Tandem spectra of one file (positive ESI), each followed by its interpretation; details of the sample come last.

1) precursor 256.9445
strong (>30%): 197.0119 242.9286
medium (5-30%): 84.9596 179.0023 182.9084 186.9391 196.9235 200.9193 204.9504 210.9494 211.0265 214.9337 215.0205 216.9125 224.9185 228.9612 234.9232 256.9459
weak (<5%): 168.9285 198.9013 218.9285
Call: Likely inorganic or metal-containing ion. Observed at 7.9 min.

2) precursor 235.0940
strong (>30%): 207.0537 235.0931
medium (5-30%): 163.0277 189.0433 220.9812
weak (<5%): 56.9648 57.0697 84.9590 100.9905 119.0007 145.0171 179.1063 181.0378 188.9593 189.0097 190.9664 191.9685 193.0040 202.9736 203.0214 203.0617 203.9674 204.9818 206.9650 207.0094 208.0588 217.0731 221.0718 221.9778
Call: Best ion formula, uncertain: C11H16NaO4+. The call may need more than this one scan. Observed at 7.9 min.

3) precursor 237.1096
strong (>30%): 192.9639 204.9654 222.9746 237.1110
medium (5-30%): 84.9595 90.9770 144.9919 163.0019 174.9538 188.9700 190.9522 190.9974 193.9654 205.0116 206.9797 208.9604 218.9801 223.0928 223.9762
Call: Likely inorganic or metal-containing ion. Observed at 7.9 min.

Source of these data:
Species: Mus musculus
Acquired on: Q Exactive HF
Material: pancreatic islets
Title: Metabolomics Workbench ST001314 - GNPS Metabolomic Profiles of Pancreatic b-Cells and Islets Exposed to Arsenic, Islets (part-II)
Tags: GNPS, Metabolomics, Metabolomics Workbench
